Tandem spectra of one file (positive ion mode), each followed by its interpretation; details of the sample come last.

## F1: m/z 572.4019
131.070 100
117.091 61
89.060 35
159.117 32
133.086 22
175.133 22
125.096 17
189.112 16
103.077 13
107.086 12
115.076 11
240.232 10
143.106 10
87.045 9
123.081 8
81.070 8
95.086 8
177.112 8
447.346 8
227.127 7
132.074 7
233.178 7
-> Ion C27H58NO11+, likely [M+NH4]+ of C27H54O11; structure open. A better scan would help confirm this. Confidence 0.90. RT 256 s.
Annotated peaks: m/z 240.232 C15H30NO+; m/z 227.127 C12H19O4+; m/z 189.112 C9H17O4+; m/z 175.133 C9H19O3+; m/z 159.117 C12H15+; m/z 143.106 C8H15O2+; m/z 131.070 C6H11O3+; m/z 125.096 C8H13O+; m/z 123.081 C8H11O+; m/z 117.091 C6H13O2+; m/z 115.076 C6H11O2+; m/z 107.086 C8H11+; m/z 95.086 C7H11+; m/z 89.060 C4H9O2+; m/z 87.045 C4H7O2+; m/z 81.070 C6H9+
Candidates for C27H54O11 [M+NH4]+, with the chance of each: CC(O)COC(C)COC(C)COC(C)COC(C)COC(C)COC(C)COC(C)COC(C)C(=O)O (in silico) (0.08); CC(O)COC(C)COC(C)COC(C)COC(C)COC(C)COC(C)COC(C)COCCC(=O)O (0.05); CC(O)COC(C)COC(C)COC(C)C(=O)OC(C)COC(C)COC(C)COC(C)COC(C)CO (0.05); not listed (0.82)

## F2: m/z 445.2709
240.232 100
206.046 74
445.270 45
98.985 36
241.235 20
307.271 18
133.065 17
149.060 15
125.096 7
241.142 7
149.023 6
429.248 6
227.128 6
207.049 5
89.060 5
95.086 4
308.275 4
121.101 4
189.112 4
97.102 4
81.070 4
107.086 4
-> Likely CCCCCCCCCCCC(=O)NCCC[N+](C)(C)CC(O)CS(=O)(=O)[O-] or a close isomer (C20H42N2O5S, [M+Na]+). Confidence 0.71. RT 256 s.
Annotated peaks: m/z 445.270 C20H42N2NaO5S+ precursor; m/z 307.271 C17H36N2NaO+; m/z 241.142 C13H21O4+; m/z 240.232 C15H30NO+; m/z 227.128 C12H19O4+; m/z 189.112 C9H17O4+; m/z 149.060 C9H9O2+; m/z 149.023 C8H5O3+; m/z 133.065 C9H9O+; m/z 125.096 C8H13O+; m/z 121.101 C9H13+; m/z 107.086 C8H11+; m/z 97.102 C7H13+; m/z 95.086 C7H11+; m/z 81.070 C6H9+
Candidates for C20H42N2O5S [M+Na]+, with the chance of each: CCCCCCCCCCCC(=O)NCCC[N+](C)(C)CC(O)CS(=O)(=O)[O-] (0.71); not listed (0.29)

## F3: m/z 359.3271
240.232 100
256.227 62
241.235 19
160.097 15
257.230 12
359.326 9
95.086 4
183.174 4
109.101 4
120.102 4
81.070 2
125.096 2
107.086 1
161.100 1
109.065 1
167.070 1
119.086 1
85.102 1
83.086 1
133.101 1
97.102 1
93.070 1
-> Likely CCCCCCCCCCCC(=O)NCCC[N+](C)(C)CC(O)CO or a close isomer (C20H43N2O3, [M]+). Likely class: Fatty Acyls. Confidence 0.71. RT 256 s.
Annotated peaks: m/z 359.326 C20H43N2O3+ precursor; m/z 256.227 C15H30NO2+; m/z 240.232 C15H30NO+; m/z 183.174 C12H23O+; m/z 160.097 C7H14NO3+; m/z 95.086 C7H11+
Candidates for C20H43N2O3 [M]+, with the chance of each: CCCCCCCCCCCC(=O)NCCC[N+](C)(C)CC(O)CO (0.71); not listed (0.29)

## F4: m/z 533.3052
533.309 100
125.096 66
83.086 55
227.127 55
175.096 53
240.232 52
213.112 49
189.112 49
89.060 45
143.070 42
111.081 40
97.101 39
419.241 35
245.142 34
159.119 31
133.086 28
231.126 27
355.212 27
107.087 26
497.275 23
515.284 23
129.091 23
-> Fragments with one fitting formula: 143.070 C7H11O3+, 129.091 C7H13O2+, 125.096 C8H13O+, 111.081 C7H11O+, 97.101 C7H13+, 89.060 C4H9O2+, 83.086 C6H11+. Possible markers: 89.060 (polyethylene glycol unit). Formula: undetermined. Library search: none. RT 257 s.

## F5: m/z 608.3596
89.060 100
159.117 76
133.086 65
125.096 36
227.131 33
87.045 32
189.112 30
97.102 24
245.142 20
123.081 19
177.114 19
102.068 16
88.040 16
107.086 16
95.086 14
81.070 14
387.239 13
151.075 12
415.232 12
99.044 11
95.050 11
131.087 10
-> Fragments with one fitting formula: 159.117 C12H15+, 125.096 C8H13O+, 123.081 C8H11O+, 107.086 C8H11+, 99.044 C5H7O2+, 97.102 C7H13+, 95.086 C7H11+, 95.050 C6H7O+, 89.060 C4H9O2+, 88.040 C3H6NO2+, 87.045 C4H7O2+, 81.070 C6H9+. Possible markers: 89.060 (polyethylene glycol unit). Formula: undetermined. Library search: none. RT 257 s.

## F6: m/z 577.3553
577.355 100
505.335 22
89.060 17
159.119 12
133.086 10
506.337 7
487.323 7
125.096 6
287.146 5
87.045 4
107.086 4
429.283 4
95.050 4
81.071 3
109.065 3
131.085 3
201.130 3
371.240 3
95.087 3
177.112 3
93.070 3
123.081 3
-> Tentative composition C33H53O6S+. A better scan would help confirm this. Confidence 0.79. RT 258 s.
Annotated peaks: m/z 577.355 C33H53O6S+ precursor; m/z 505.335 C30H49O4S+ loss of C3H4O2; m/z 487.323 C30H47O3S+ loss of C3H6O3; m/z 429.283 C27H41O2S+; m/z 371.240 C24H35OS+; m/z 287.146 C18H23OS+; m/z 201.130 C11H21OS+; m/z 131.085 C10H11+; m/z 125.096 C8H13O+; m/z 123.081 C8H11O+; m/z 109.065 C7H9O+; m/z 107.086 C8H11+; m/z 95.050 C6H7O+; m/z 93.070 C7H9+

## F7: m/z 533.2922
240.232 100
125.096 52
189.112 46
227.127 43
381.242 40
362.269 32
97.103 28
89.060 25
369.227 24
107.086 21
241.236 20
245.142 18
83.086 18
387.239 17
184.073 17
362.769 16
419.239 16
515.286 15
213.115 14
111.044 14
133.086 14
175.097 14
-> Tentative composition C24H46NaO11+. This spectrum alone may not be enough to confirm it. Confidence 0.74. RT 259 s.
Annotated peaks: m/z 387.239 C20H35O7+; m/z 227.127 C12H19O4+; m/z 189.112 C9H17O4+; m/z 184.073 C9H12O4+•; m/z 175.097 C8H15O4+; m/z 125.096 C8H13O+; m/z 111.044 C6H7O2+; m/z 107.086 C8H11+; m/z 89.060 C4H9O2+; m/z 83.086 C6H11+
Candidates for C24H46O11 [M+Na]+, with the chance of each: CCCCCCCC(=O)OCCOCCOCCOCCOCCOCCOCCOCC(=O)O (0.16); CCCCC(CC)C(=O)OCCOCCOCCOCCOCCOCCOCCOCC(=O)O (0.09); not listed (0.75)

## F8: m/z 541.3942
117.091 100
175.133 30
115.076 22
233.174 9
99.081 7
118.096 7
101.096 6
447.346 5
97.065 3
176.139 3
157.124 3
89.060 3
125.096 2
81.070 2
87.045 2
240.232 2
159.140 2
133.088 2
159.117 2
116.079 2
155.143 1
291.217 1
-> Tentatively PPG (9), CC(O)COC(C)COC(C)COC(C)COC(C)COC(C)COC(C)COC(C)COC(C)CO (C27H56O10, [M+H]+). Likely class: Organooxygen compounds. Confidence 0.67. RT 259 s.
Annotated peaks: m/z 233.174 C12H25O4+; m/z 175.133 C9H19O3+; m/z 117.091 C6H13O2+; m/z 115.076 C6H11O2+; m/z 101.096 C6H13O+; m/z 99.081 C6H11O+
Candidates for C27H56O10 [M+H]+, with the chance of each: PPG (9), CC(O)COC(C)COC(C)COC(C)COC(C)COC(C)COC(C)COC(C)COC(C)CO (0.67); not listed (0.33)

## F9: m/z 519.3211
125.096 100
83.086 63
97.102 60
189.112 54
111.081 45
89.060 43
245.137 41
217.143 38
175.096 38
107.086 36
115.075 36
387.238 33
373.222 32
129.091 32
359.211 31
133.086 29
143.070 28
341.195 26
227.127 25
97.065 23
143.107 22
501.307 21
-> Fragments with one fitting formula: 143.107 C8H15O2+, 143.070 C7H11O3+, 129.091 C7H13O2+, 125.096 C8H13O+, 115.075 C6H11O2+, 111.081 C7H11O+, 107.086 C8H11+, 97.102 C7H13+, 97.065 C6H9O+, 89.060 C4H9O2+, 83.086 C6H11+. Possible markers: 89.060 (polyethylene glycol unit). Ranked ion formulas (unconfirmed): C24H47N4O6S+ (100% of fragment height). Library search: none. RT 259 s.

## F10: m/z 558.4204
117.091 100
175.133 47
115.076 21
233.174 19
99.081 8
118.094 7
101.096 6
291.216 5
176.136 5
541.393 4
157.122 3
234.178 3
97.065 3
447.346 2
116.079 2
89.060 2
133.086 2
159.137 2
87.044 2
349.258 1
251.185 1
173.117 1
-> Tentatively PPG (9), CC(O)COC(C)COC(C)COC(C)COC(C)COC(C)COC(C)COC(C)COC(C)CO (C27H56O10, [M+NH4]+). Likely class: Organooxygen compounds. Confidence 0.67. RT 260 s.
Annotated peaks: m/z 291.216 C15H31O5+; m/z 233.174 C12H25O4+; m/z 175.133 C9H19O3+; m/z 117.091 C6H13O2+; m/z 115.076 C6H11O2+; m/z 101.096 C6H13O+; m/z 99.081 C6H11O+
Candidates for C27H56O10 [M+NH4]+, with the chance of each: PPG (9), CC(O)COC(C)COC(C)COC(C)COC(C)COC(C)COC(C)COC(C)COC(C)CO (0.67); not listed (0.33)

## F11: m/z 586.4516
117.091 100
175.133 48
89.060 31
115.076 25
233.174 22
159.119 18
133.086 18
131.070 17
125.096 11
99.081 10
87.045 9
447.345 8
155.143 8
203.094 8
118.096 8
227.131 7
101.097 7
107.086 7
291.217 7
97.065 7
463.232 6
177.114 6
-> Tentative composition C29H64NO10+. This spectrum alone may not be enough to confirm it. Confidence 0.68. RT 260 s.
Annotated peaks: m/z 291.217 C15H31O5+; m/z 233.174 C12H25O4+; m/z 175.133 C9H19O3+; m/z 155.143 C10H19O+; m/z 131.070 C6H11O3+; m/z 125.096 C8H13O+; m/z 117.091 C6H13O2+; m/z 115.076 C6H11O2+; m/z 107.086 C8H11+; m/z 101.097 C6H13O+; m/z 99.081 C6H11O+; m/z 97.065 C6H9O+; m/z 89.060 C4H9O2+; m/z 87.045 C4H7O2+

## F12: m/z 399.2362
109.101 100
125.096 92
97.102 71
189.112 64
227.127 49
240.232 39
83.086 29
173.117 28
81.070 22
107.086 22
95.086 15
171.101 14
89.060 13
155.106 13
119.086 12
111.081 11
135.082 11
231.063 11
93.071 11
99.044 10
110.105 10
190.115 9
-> Fragments with one fitting formula: 173.117 C9H17O3+, 171.101 C9H15O3+, 155.106 C9H15O2+, 125.096 C8H13O+, 119.086 C9H11+, 111.081 C7H11O+, 109.101 C8H13+, 107.086 C8H11+, 99.044 C5H7O2+, 97.102 C7H13+, 95.086 C7H11+, 89.060 C4H9O2+, 83.086 C6H11+, 81.070 C6H9+. Ranked ion formulas (unconfirmed): C21H35O7+ (85% of fragment height). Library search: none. RT 260 s.

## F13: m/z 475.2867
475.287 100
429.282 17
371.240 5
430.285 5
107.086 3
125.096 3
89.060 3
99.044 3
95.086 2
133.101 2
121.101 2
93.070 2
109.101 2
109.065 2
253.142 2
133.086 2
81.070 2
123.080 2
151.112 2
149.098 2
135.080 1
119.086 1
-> Losses from the precursor: CH2O2 to 429.282. Fragments with one fitting formula: 151.112 C10H15O+, 135.080 C9H11O+, 125.096 C8H13O+, 123.080 C8H11O+, 121.101 C9H13+, 119.086 C9H11+, 109.101 C8H13+, 109.065 C7H9O+, 107.086 C8H11+, 99.044 C5H7O2+, 95.086 C7H11+, 93.070 C7H9+, 89.060 C4H9O2+, 81.070 C6H9+. Possible markers: 89.060 (polyethylene glycol unit). Ranked ion formulas (unconfirmed): C22H44NaO9+ (90% of fragment height). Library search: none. RT 260 s.

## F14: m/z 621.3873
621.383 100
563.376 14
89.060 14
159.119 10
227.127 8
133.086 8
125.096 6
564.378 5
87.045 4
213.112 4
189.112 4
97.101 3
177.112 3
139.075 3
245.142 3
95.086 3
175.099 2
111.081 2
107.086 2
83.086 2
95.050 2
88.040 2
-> Fragments with one fitting formula: 125.096 C8H13O+, 111.081 C7H11O+, 107.086 C8H11+, 97.101 C7H13+, 95.086 C7H11+, 95.050 C6H7O+, 89.060 C4H9O2+, 88.040 C3H6NO2+, 87.045 C4H7O2+, 83.086 C6H11+. Possible markers: 89.060 (polyethylene glycol unit). Formula: undetermined. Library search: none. RT 260 s.

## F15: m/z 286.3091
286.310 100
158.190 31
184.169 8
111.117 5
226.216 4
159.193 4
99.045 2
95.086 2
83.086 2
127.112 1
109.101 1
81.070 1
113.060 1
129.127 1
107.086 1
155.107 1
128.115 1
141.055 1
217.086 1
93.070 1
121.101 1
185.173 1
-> Tentative composition C18H40NO+. Confidence 0.82. RT 260 s.
Annotated peaks: m/z 286.310 C18H40NO+ precursor; m/z 158.190 C10H24N+; m/z 127.112 C8H15O+; m/z 111.117 C8H15+; m/z 109.101 C8H13+; m/z 95.086 C7H11+; m/z 83.086 C6H11+; m/z 81.070 C6H9+

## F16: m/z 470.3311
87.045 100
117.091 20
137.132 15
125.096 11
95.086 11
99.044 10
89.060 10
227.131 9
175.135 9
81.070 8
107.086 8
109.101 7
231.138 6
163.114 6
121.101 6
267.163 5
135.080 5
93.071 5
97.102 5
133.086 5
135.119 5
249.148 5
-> Ion C22H48NO9+, likely [M+NH4]+ of C22H44O9; structure open. A better scan would help confirm this. Confidence 0.82. RT 261 s.
Annotated peaks: m/z 249.148 C15H21O3+; m/z 231.138 C15H19O2+; m/z 137.132 C10H17+; m/z 135.080 C9H11O+; m/z 125.096 C8H13O+; m/z 121.101 C9H13+; m/z 117.091 C6H13O2+; m/z 109.101 C8H13+; m/z 107.086 C8H11+; m/z 99.044 C5H7O2+; m/z 97.102 C7H13+; m/z 95.086 C7H11+; m/z 89.060 C4H9O2+; m/z 87.045 C4H7O2+; m/z 81.070 C6H9+

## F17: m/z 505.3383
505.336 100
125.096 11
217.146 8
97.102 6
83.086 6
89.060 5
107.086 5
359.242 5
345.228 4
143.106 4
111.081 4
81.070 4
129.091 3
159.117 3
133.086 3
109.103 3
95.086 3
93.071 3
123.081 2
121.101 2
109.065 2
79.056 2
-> Fragments with one fitting formula: 159.117 C12H15+, 143.106 C8H15O2+, 129.091 C7H13O2+, 125.096 C8H13O+, 123.081 C8H11O+, 121.101 C9H13+, 111.081 C7H11O+, 109.065 C7H9O+, 107.086 C8H11+, 97.102 C7H13+, 95.086 C7H11+, 89.060 C4H9O2+, 83.086 C6H11+, 81.070 C6H9+. Possible markers: 89.060 (polyethylene glycol unit). Formula: undetermined. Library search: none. RT 262 s.

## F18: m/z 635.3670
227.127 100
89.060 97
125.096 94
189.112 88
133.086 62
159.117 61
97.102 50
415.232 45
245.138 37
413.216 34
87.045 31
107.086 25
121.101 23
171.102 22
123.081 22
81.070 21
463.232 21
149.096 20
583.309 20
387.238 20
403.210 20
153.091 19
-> Fragments with one fitting formula: 171.102 C9H15O3+, 159.117 C12H15+, 149.096 C10H13O+, 125.096 C8H13O+, 123.081 C8H11O+, 121.101 C9H13+, 107.086 C8H11+, 97.102 C7H13+, 89.060 C4H9O2+, 87.045 C4H7O2+, 81.070 C6H9+. Possible markers: 89.060 (polyethylene glycol unit). Formula: undetermined. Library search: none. RT 262 s.

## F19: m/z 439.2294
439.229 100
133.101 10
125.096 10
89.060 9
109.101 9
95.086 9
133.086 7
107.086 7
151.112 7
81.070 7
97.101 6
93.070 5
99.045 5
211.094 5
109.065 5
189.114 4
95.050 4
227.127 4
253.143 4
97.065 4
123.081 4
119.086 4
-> Tentative composition C21H36NaO8+. RT 262 s.
Annotated peaks: m/z 439.229 C21H36NaO8+ precursor; m/z 253.143 C14H21O4+; m/z 227.127 C12H19O4+; m/z 211.094 C9H16NaO4+; m/z 151.112 C10H15O+; m/z 125.096 C8H13O+; m/z 123.081 C8H11O+; m/z 119.086 C9H11+; m/z 109.101 C8H13+; m/z 109.065 C7H9O+; m/z 107.086 C8H11+; m/z 99.045 C5H7O2+; m/z 97.101 C7H13+; m/z 97.065 C6H9O+; m/z 95.086 C7H11+; m/z 95.050 C6H7O+; m/z 93.070 C7H9+; m/z 89.060 C4H9O2+; m/z 81.070 C6H9+

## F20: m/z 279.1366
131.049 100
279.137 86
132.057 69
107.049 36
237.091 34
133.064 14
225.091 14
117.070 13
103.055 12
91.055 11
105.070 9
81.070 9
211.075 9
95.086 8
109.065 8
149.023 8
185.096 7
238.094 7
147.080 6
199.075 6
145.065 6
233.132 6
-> Tentative composition C19H19O2+. Confidence 0.68. RT 262 s.
Annotated peaks: m/z 279.137 C19H19O2+ precursor; m/z 237.091 C16H13O2+ loss of C3H6; m/z 233.132 C18H17+ loss of CH2O2; m/z 225.091 C15H13O2+ loss of C4H6; m/z 211.075 C14H11O2+ loss of C5H8; m/z 199.075 C13H11O2+ loss of C6H8; m/z 185.096 C13H13O+ loss of C6H6O; m/z 147.080 C10H11O+; m/z 145.065 C10H9O+; m/z 133.064 C9H9O+; m/z 132.057 C9H8O+•; m/z 131.049 C9H7O+; m/z 117.070 C9H9+; m/z 109.065 C7H9O+; m/z 107.049 C7H7O+; m/z 105.070 C8H9+; m/z 103.055 C8H7+; m/z 95.086 C7H11+; m/z 91.055 C7H7+; m/z 81.070 C6H9+

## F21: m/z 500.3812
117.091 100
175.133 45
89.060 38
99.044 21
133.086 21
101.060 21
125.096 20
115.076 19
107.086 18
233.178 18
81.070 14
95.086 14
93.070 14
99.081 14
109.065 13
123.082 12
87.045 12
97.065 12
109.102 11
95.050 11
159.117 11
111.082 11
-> Ion C24H54NO9+, likely [M+NH4]+ of C24H50O9; structure open. Confidence 0.81. RT 262 s.
Annotated peaks: m/z 233.178 C15H23NO+•; m/z 175.133 C9H19O3+; m/z 159.117 C12H15+; m/z 125.096 C8H13O+; m/z 117.091 C6H13O2+; m/z 115.076 C6H11O2+; m/z 109.102 C8H13+; m/z 109.065 C7H9O+; m/z 107.086 C8H11+; m/z 101.060 C5H9O2+; m/z 99.081 C6H11O+; m/z 99.044 C5H7O2+; m/z 97.065 C6H9O+; m/z 95.086 C7H11+; m/z 95.050 C6H7O+; m/z 93.070 C7H9+; m/z 89.060 C4H9O2+; m/z 87.045 C4H7O2+; m/z 81.070 C6H9+
Candidates for C24H50O9 [M+NH4]+, with the chance of each: PPG (8), CC(O)COC(C)COC(C)COC(C)COC(C)COC(C)COC(C)COC(C)CO (0.10); not listed (0.90)

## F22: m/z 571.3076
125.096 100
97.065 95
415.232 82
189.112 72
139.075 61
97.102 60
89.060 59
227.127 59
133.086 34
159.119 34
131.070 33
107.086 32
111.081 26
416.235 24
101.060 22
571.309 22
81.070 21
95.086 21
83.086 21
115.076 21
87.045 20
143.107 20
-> Ion C29H47O11+, likely [M+H]+ of C29H46O11; structure open. Confidence 0.75. RT 263 s.
Annotated peaks: m/z 571.309 C29H47O11+ precursor; m/z 415.232 C21H35O8+; m/z 227.127 C12H19O4+; m/z 189.112 C9H17O4+; m/z 143.107 C8H15O2+; m/z 139.075 C8H11O2+; m/z 131.070 C6H11O3+; m/z 125.096 C8H13O+; m/z 115.076 C6H11O2+; m/z 111.081 C7H11O+; m/z 107.086 C8H11+; m/z 101.060 C5H9O2+; m/z 97.102 C7H13+; m/z 97.065 C6H9O+; m/z 95.086 C7H11+; m/z 89.060 C4H9O2+; m/z 87.045 C4H7O2+; m/z 83.086 C6H11+; m/z 81.070 C6H9+

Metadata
Source given for the study: drinking fountain
Instrument: Q Exactive
Preparation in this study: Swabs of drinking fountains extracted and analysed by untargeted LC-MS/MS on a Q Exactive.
Material: drinking fountain swab
Setting: public drinking fountain
Title: Wide MS Course Human Habitat Group 5
